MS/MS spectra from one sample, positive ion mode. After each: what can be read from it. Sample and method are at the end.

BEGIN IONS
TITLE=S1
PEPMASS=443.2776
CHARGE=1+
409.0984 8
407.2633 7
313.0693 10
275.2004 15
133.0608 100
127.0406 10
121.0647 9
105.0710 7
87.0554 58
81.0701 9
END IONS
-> Small ions: 87.0554 C3H7N2O+, 81.0701 C6H9+. Elutes at 3.1 min.

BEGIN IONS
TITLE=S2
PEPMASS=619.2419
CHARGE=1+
337.1237 22
336.1203 96 C18H19NNaO4+
307.1130 22
306.1093 100 C17H17NNaO3+
306.0763 4 C18H12NO4+
306.0598 3
194.0476 3
166.0518 4
131.0704 5 C6H11O3+
END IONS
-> Tentative composition C35H36N2NaO7+. Estimated probability 0.58. Elutes at 3.1 min.

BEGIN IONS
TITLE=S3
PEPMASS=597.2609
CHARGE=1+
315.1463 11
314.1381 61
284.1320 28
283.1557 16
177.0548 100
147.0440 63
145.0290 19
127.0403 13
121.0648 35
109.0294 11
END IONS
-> Small ions: 109.0294 C6H5O2+. Elutes at 3.1 min.

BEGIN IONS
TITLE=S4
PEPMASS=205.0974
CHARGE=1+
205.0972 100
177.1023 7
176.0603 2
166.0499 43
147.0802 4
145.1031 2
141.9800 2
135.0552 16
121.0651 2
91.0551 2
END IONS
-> C11H13N2O2+; most likely C11H12N2O2 as [M+H]+. No structure assigned. Elutes at 3.2 min.

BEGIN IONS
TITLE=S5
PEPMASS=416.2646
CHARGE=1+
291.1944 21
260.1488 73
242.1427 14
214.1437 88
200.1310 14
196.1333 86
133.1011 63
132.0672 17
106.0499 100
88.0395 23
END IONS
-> Small ions: 133.1011 C10H13+, 106.0499 C3H8NO3+, 88.0395 C3H6NO2+. Elutes at 3.2 min.

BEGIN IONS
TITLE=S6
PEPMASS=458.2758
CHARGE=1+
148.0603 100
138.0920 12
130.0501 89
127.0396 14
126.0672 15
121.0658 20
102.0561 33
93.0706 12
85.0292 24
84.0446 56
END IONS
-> Small ions: 138.0920 C8H12NO+, 130.0501 C5H8NO3+, 127.0396 C6H7O3+, 121.0658 C8H9O+, 93.0706 C7H9+, 85.0292 C4H5O2+, 84.0446 C4H6NO+. Often a marker: 84.0446 (glutamate or glutamine fragment); isomers are possible. Elutes at 3.3 min.

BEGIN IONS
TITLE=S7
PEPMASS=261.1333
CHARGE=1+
261.1349 24 precursor
215.1282 31 C11H19O4+ loss of CH2O2
169.1248 27
151.1119 83 C10H15O+ loss of C2H6O5
133.1012 100 C10H13+ loss of C2H8O6
121.0660 23
109.1014 44 C8H13+ loss of C4H8O6
105.0710 19
91.0552 21 C7H7+ loss of C5H14O6
90.9766 55
END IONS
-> Tentative composition C12H21O6+. Estimated probability 0.77. Elutes at 3.3 min.

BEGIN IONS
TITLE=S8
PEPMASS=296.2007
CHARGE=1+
296.2002 100 precursor
250.9385 20
232.9281 30
204.9331 8
177.1471 10
176.1434 69 C12H18N+ loss of C8H8O
122.0682 7
121.0648 74 C8H9O+ loss of C12H17N
93.0699 6 C7H9+
84.9599 5
END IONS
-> Tentative composition C20H26NO+. Estimated probability 0.81. Elutes at 3.3 min.

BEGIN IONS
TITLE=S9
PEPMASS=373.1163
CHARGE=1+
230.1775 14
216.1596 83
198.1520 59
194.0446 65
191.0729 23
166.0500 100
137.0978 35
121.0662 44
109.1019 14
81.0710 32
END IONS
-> Small ions: 109.1019 C8H13+. Elutes at 3.3 min.

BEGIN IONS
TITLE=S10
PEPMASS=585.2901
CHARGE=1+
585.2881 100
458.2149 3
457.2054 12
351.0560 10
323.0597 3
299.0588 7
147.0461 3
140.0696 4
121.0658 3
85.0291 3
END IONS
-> Small ions: 121.0658 C8H9O+, 85.0291 C4H5O2+. Elutes at 3.3 min.

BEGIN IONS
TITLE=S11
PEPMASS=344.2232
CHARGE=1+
344.2224 100 precursor
326.2015 8
275.2047 7
227.1306 6 C15H17NO+•
224.1646 15 C13H22NO2+ loss of C8H8O
121.0648 56 C8H9O+
107.0490 11 C7H7O+
93.0700 10 C7H9+
86.0609 8 C4H8NO+
81.0706 6 C6H9+
END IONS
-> Tentative composition C21H30NO3+. A better scan would help confirm this. Estimated probability 0.73. Elutes at 3.3 min.

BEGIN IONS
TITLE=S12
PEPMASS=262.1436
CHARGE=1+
262.1436 40 precursor
231.1241 5
230.1178 25 C14H16NO2+ loss of CH4O
142.0882 12
125.0598 40 C7H9O2+ loss of C8H11NO
122.0682 12
121.0648 100 C8H9O+ loss of C7H11NO2
97.0649 6 C6H9O+ loss of C9H11NO2
93.0700 6 C7H9+ loss of C8H11NO3
90.9767 13
END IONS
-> C15H20NO3+; most likely C15H19NO3 as [M+H]+. No structure assigned. Likely class: Phenols. Estimated probability 0.86. Elutes at 3.4 min.

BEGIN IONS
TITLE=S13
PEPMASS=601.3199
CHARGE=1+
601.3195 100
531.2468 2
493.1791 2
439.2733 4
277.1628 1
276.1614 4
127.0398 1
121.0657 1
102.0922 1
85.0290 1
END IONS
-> Small ions: 127.0398 C6H7O3+, 121.0657 C8H9O+, 102.0922 C5H12NO+, 85.0290 C4H5O2+. Elutes at 3.4 min.

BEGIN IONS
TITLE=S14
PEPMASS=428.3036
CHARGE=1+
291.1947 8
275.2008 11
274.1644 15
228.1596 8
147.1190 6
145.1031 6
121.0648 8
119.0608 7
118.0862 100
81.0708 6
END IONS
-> Small ions: 118.0862 C5H12NO2+, 81.0708 C6H9+. Elutes at 3.4 min.

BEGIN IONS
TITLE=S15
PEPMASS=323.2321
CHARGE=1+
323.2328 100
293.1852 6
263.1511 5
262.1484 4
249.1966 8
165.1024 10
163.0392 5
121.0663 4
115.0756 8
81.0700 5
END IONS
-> Small ions: 81.0700 C6H9+. Candidate ion formulas, none certain: C18H31N2O3+, score 0.16. Elutes at 3.5 min.

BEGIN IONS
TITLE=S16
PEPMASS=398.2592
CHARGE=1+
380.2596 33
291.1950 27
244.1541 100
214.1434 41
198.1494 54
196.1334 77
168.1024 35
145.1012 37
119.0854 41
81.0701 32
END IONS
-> Small ions: 145.1012 C11H13+, 119.0854 C9H11+, 81.0701 C6H9+. Elutes at 3.5 min.

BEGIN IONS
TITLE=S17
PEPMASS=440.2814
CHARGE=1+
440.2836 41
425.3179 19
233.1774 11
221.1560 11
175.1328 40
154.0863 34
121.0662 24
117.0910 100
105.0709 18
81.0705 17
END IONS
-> Small ions: 105.0709 C8H9+, 81.0705 C6H9+. Elutes at 3.5 min.

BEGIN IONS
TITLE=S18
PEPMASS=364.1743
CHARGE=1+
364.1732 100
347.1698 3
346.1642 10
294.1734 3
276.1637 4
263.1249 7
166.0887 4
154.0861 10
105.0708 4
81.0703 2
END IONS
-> Precursor loses H2O to 346.1642. Small ions: 105.0708 C8H9+, 81.0703 C6H9+. Elutes at 3.5 min.

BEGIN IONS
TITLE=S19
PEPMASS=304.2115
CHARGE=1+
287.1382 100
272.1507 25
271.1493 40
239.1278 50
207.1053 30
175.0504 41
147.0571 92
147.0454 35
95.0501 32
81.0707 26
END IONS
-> Small ions: 95.0501 C6H7O+, 81.0707 C6H9+. Elutes at 3.5 min.

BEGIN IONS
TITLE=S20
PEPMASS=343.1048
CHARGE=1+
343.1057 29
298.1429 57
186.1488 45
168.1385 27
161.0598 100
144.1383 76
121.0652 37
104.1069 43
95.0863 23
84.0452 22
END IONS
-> Small ions: 121.0652 C8H9O+, 104.1069 C5H14NO+, 95.0863 C7H11+, 84.0452 C4H6NO+. Often a marker: 104.1069 (choline), 84.0452 (glutamate or glutamine fragment); isomers are possible. Elutes at 3.6 min.

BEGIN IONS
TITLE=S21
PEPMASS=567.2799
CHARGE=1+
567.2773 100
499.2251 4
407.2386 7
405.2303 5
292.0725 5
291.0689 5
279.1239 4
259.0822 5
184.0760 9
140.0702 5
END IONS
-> Unknown. Elutes at 3.6 min.

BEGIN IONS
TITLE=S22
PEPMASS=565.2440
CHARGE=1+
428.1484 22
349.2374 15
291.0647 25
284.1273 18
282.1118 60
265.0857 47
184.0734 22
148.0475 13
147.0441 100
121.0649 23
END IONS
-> Not annotated. Elutes at 3.6 min.

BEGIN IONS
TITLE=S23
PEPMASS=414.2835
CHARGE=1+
275.1999 21
272.2215 34 C15H30NO3+ loss of C7H10O3
260.1854 100 C13H26NO4+ loss of C9H14O2
258.1695 18 C13H24NO4+ loss of C9H16O2
242.1751 43 C13H24NO3+ loss of C9H16O3
228.1956 33 C13H26NO2+ loss of C9H14O4
210.1489 20 C12H20NO2+
130.1242 26
90.0550 48 C3H8NO2+
81.0700 16 C6H9+
END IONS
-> Tentative composition C22H40NO6+. A better scan would help confirm this. Estimated probability 0.73. Elutes at 3.7 min.

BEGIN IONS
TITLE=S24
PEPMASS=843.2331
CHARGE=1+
843.2329 100 precursor
763.4635 5
538.1469 7
537.1475 27 C21H29O16+
343.0810 47
340.0996 7
329.0894 8
177.0566 5
127.0405 8
109.0290 8 C6H5O2+
END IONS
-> [M+Na]+ of C38H44O20; a weak lead is COc1cc(C=CC(=O)OCC2OC(COC(C)=O)(OC3OC(COC(C)=O)C(O)C(O)C3OC(C)=O)C(OC(=O)C=Cc3ccc(O)c(OC)c3)C2O)ccc1O or something close to it. Likely class: Carboxylic acids and derivatives. A better scan would help confirm this. Estimated probability 0.51. Elutes at 3.7 min.
Ranked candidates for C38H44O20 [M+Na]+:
  COc1cc(C=CC(=O)OCC2OC(COC(C)=O)(OC3OC(COC(C)=O)C(O)C(O)C3OC(C)=O)C(OC(=O)C=Cc3ccc(O)c(OC)c3)C2O)ccc1O: 0.07
  Smiglaside C (Not validated), COc1cc(C=CC(=O)OCC2OC(CO)(OC3OC(COC(C)=O)C(OC(C)=O)C(O)C3OC(C)=O)C(OC(=O)C=Cc3ccc(O)c(OC)c3)C2O)ccc1O: 0.03
  not listed: 0.90

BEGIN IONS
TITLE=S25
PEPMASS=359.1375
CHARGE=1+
359.1369 51 precursor
194.0446 11 C10H7N2NaO+•
167.0537 11
166.0500 100 C8H8NO3+ loss of C12H12NNa
138.0551 4 C7H8NO2+
123.0451 3
122.0614 3
121.0664 3
110.0601 5 C6H8NO+
95.0501 3
END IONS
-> Tentatively COc1cc(C=CC(=O)NCCc2c[nH]c3ccccc23)ccc1O (C20H20N2O3, [M+Na]+). This ion alone may not settle the call. Estimated probability 0.64. Elutes at 3.7 min.

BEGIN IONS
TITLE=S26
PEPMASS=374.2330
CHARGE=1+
374.2330 100 precursor
217.1665 15
194.0450 27 C9H8NO4+ loss of C13H24
176.0705 53 C10H10NO2+ loss of C12H22O2
175.0774 14
166.0499 75 C8H8NO3+
164.0725 15
146.0614 13
121.0647 34 C8H9O+
81.0700 17 C6H9+
END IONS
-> Tentative composition C22H32NO4+. Estimated probability 0.63. Elutes at 3.7 min.

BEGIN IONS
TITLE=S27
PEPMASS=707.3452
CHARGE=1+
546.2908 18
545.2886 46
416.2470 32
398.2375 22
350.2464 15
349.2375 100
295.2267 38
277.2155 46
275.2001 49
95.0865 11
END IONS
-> Small ions: 95.0865 C7H11+. Elutes at 3.8 min.

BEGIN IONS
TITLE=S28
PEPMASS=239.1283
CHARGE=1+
227.1280 25
189.0912 20 C12H13O2+ loss of CH6O2
181.1222 20 C11H17O2+ loss of C2H2O2
163.1140 26
163.0753 81 C10H11O2+ loss of C3H8O2
153.1277 22 C10H17O+ loss of C3H2O3
147.1019 20 C7H15O3+ loss of C6H4O
109.0286 25 C6H5O2+ loss of C7H14O2
105.0335 87 C7H5O+ loss of C6H14O3
103.0754 100 C5H11O2+ loss of C8H8O2
END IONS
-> Tentative composition C13H19O4+. Likely class: Benzene and substituted derivatives. Estimated probability 0.81. Elutes at 3.8 min.

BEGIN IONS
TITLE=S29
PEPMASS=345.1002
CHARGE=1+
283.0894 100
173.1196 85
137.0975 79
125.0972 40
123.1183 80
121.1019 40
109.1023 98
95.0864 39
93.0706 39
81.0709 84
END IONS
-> Tentative composition C19H18KN2O2+. This ion alone may not settle the call. Elutes at 3.9 min.

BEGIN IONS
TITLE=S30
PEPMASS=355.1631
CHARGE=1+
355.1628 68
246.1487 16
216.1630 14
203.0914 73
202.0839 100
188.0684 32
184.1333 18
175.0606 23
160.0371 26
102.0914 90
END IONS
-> Unassigned. Elutes at 3.9 min.

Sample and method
Organism or sample type: Zea mays
MS platform: Q-Exactive
Preparation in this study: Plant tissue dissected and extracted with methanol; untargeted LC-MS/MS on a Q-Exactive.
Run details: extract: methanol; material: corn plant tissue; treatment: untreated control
Project: Corn-Bacillus Interaction V
